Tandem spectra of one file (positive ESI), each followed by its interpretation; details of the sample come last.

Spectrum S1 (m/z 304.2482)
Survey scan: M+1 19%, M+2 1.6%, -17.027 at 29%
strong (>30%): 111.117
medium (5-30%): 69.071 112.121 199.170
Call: Likely 2,2,4-Trimethyl-1,3-pentadienol diisobutyrate, CC(C)C(=O)OCC(C)(C)C(OC(=O)C(C)C)C(C)C (C16H30O4, [M+NH4]+). Class: Carboxylic acids and derivatives. Confidence 0.87. tR 54.9 min. Collision energy 30.
Structure candidates for C16H30O4 [M+NH4]+, most likely first: 2,2,4-Trimethyl-1,3-pentadienol diisobutyrate, CC(C)C(=O)OCC(C)(C)C(OC(=O)C(C)C)C(C)C (87%); (3-butanoyloxy-2,2,4-trimethylpentyl) butanoate, CCCC(=O)OCC(C)(C)C(OC(=O)CCC)C(C)C (4%); none of these (9%)
Fragment ions: 69.071 = C5H9+; 111.117 = C8H15+; 199.170 = C12H23O2+

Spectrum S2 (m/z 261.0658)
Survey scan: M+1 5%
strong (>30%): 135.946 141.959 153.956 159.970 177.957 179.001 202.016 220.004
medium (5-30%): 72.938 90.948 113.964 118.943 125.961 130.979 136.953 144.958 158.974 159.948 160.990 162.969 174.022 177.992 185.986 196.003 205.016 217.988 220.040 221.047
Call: Probably not a sample metabolite as such: iron adduct ion, FeC9H19NO4+. Confidence 0.83. tR 55.0 min. Collision energy 30.

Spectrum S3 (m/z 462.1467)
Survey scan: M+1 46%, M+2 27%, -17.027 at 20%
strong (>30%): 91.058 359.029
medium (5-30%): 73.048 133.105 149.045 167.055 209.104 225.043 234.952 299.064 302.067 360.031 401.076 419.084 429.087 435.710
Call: Likely siloxane background ion. Confidence 0.95. tR 55.0 min. Collision energy 30.

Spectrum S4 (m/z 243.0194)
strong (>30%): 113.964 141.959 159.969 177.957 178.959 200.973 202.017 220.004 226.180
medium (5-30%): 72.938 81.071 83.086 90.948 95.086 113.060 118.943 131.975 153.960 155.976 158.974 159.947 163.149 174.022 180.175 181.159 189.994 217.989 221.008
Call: Likely inorganic or metal-containing ion. Confidence 0.80. tR 55.1 min. Collision energy 30.

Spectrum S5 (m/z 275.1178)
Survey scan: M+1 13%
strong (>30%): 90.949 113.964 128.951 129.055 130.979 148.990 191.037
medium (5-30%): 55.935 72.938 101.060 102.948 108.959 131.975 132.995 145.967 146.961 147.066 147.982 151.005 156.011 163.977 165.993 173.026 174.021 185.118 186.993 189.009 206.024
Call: Probably not a sample metabolite as such: iron adduct ion, FeC11H25NO3+. Confidence 0.91. tR 55.1 min. Collision energy 30.

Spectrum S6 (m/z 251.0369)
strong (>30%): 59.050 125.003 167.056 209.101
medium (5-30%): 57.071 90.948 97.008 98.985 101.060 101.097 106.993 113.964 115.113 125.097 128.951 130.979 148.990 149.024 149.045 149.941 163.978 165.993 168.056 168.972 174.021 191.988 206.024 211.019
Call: Unassigned. The spectrum may be mixed. tR 55.1 min. Collision energy 30.

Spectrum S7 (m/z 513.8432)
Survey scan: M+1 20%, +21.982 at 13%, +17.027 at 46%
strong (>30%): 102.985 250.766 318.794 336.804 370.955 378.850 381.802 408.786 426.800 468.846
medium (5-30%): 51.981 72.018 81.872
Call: Likely inorganic or metal-containing ion. Confidence 0.80. tR 55.1 min. Collision energy 30.

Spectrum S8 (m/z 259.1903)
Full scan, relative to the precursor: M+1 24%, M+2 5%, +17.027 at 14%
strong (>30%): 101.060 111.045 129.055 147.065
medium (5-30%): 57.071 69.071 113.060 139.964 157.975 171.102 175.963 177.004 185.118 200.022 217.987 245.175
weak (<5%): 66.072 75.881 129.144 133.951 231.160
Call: Likely formula C14H26O4 ([M+H]+, ion C14H27O4+). Class: Fatty Acyls. Confidence 0.95. tR 55.1 min. Collision energy 30.
Structure candidates for C14H26O4 [M+H]+, most likely first: Diisobutyl adipate, CC(C)COC(=O)CCCCC(=O)OCC(C)C (30%); dibutyladipate, CCCCOC(=O)CCCCC(=O)OCCCC (21%); none of these (49%)
Fragment ions: 57.071 = C4H9+; 69.071 = C5H9+; 101.060 = C5H9O2+; 111.045 = C6H7O2+; 113.060 = C6H9O2+; 129.055 = C6H9O3+; 147.065 = C6H11O4+; 171.102 = C9H15O3+ (C5H12O lost); 185.118 = C10H17O3+ (C4H10O lost); 231.160 = C12H23O4+ (C2H4 lost); 245.175 = C13H25O4+ (CH2 lost)

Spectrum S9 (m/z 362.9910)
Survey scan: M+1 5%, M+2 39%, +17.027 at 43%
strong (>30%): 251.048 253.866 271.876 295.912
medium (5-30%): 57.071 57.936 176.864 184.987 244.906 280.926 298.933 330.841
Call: Likely inorganic or metal-containing ion. Confidence 0.80. tR 55.1 min. Collision energy 30.

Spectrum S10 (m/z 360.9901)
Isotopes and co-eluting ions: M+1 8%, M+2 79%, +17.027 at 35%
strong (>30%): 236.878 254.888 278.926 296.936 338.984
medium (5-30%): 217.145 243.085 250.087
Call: Likely inorganic or metal-containing ion. Confidence 0.80. tR 55.2 min. Collision energy 30.

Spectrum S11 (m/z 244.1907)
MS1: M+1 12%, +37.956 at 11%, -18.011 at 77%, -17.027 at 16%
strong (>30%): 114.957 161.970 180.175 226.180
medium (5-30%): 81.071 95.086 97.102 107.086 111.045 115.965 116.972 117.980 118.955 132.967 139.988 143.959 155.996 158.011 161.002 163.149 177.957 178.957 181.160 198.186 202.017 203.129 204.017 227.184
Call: Likely formula C13H25NO3 ([M+H]+, ion C13H26NO3+). Much of the strong signal is not assigned to this ion. tR 55.2 min. Collision energy 30.

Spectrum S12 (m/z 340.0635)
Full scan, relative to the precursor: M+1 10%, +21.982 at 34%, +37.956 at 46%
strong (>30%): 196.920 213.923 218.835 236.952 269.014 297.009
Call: Likely inorganic or metal-containing ion. Confidence 0.80. tR 55.2 min. Collision energy 30.

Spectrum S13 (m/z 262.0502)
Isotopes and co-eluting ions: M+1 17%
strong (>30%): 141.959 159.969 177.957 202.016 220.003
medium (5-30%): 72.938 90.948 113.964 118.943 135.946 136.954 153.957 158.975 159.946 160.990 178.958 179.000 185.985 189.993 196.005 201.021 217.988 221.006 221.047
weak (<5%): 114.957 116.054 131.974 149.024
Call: Likely inorganic or metal-containing ion. Confidence 0.80. tR 55.3 min. Collision energy 30.

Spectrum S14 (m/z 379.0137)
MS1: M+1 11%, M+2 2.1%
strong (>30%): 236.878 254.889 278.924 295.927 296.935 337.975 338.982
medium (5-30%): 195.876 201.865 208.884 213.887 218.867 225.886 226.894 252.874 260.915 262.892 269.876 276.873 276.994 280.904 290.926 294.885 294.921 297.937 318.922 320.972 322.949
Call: Likely inorganic or metal-containing ion. Confidence 0.80. tR 55.3 min. Collision energy 30.

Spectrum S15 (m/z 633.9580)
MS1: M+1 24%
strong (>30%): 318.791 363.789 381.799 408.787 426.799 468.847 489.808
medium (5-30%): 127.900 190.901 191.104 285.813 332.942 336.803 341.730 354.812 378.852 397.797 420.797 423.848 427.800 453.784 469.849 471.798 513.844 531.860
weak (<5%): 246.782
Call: Likely inorganic or metal-containing ion. Confidence 0.80. tR 55.3 min. Collision energy 30.

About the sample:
Organism listed for the study: Reticulitermes speratus
Acquired on: Q Exactive
This injection: isolate: PKMC_MT552; sex: male; tissue: Primary king midgut content; organism: Reticulitermes speratus
Accession: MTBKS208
